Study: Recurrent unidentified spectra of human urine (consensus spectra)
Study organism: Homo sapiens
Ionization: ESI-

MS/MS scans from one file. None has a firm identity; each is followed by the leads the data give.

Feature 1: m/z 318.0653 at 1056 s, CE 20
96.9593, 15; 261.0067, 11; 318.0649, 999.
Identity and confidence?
Ion formula probably C12H16NO7S-.
Peak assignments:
318.0649 precursor
261.0067 C9H9O7S- loss of C3H7N
96.9593 HO4S-

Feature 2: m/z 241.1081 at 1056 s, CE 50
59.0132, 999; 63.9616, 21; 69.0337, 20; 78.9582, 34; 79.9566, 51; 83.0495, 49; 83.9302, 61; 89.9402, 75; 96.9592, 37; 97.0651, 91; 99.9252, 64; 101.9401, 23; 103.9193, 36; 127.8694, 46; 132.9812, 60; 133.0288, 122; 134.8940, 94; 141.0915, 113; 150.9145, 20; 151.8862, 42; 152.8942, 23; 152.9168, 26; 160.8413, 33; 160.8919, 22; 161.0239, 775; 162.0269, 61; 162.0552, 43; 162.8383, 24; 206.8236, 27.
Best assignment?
Likely formula C12H18O5 ([M-H]-, ion C12H17O5-).
Peak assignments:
161.0239 C9H5O3- loss of C3H12O2
141.0915 C8H13O2- loss of C4H4O3
97.0651 C6H9O- loss of C6H8O4
83.0495 C5H7O- loss of C7H10O4
59.0132 C2H3O2- loss of C10H14O3
Chance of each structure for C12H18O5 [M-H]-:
Dendrodolide C, CC1CC(O)CC(=O)CC=CC(O)CC(=O)O1: 0.09
CC(=O)OC1C=C2C(C)(C)OOC2(O)CC1C: 0.06
none of these: 0.85

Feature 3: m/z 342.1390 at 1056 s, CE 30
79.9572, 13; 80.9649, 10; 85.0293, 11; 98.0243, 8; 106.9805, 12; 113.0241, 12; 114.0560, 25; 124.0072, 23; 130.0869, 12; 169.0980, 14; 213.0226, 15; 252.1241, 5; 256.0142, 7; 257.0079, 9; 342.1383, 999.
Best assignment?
Candidate ion formulas, none certain: C16H24NO5S- (81% of fragment height). Top candidate: [M-H]- of C16H25NO5S. Under C16H24NO5S-: main product ions: 252.1241 C13H18NO4-, 213.0226 C9H9O4S-, 130.0869 C6H12NO2-, 124.0072 C2H6NO3S-, 114.0560 C5H8NO2-, 113.0241 C5H5O3-, 106.9805 C2H3O3S-, 98.0243 C4H4NO2-, 85.0293 C4H5O2-, 80.9649 HO3S-.
